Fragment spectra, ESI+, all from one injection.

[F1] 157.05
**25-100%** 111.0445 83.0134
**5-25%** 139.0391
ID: By mass alone: 139.0391 C7H7O3+, 111.0445 C6H7O2+. Formula: undetermined. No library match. Eluted at 1.2 min.

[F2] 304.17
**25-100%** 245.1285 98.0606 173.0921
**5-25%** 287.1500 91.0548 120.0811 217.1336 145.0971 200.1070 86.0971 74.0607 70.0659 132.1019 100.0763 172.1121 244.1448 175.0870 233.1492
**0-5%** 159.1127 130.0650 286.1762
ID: By mass alone: 173.0921 C7H13N2O3+, 172.1121 C12H14N+, 145.0971 C6H13N2O2+, 132.1019 C6H14NO2+, 120.0811 C8H10N+, 100.0763 C5H10NO+, 98.0606 C5H8NO+, 91.0548 C7H7+, 86.0971 C5H12N+. Often a marker: 120.0811 (phenylalanine immonium), 91.0548 (benzyl or tropylium), 86.0971 (leucine or isoleucine immonium); isomers are possible. Formula: undetermined. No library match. Eluted at 1.2 min.

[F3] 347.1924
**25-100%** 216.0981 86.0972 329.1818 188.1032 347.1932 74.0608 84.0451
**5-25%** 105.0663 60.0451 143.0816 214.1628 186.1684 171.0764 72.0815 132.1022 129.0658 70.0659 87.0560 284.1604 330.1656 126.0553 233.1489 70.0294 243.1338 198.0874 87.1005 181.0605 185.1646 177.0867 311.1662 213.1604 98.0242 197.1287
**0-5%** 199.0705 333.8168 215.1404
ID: By mass alone: 171.0764 C7H11N2O3+, 143.0816 C6H11N2O2+, 132.1022 C6H14NO2+, 129.0658 C5H9N2O2+, 126.0553 C6H8NO2+, 105.0663 C3H9N2O2+, 98.0242 C4H4NO2+. Formula: undetermined. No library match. Eluted at 0.8 min.

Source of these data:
Species: Penicillium expansum
MS platform: Q Exactive Plus
Preparation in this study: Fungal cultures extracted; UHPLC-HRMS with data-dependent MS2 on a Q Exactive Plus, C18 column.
Method: UHPLC-HRMS ddMS2 C18 Q Exactive Plus
Data set: environmental fungi dataset 01
Keywords: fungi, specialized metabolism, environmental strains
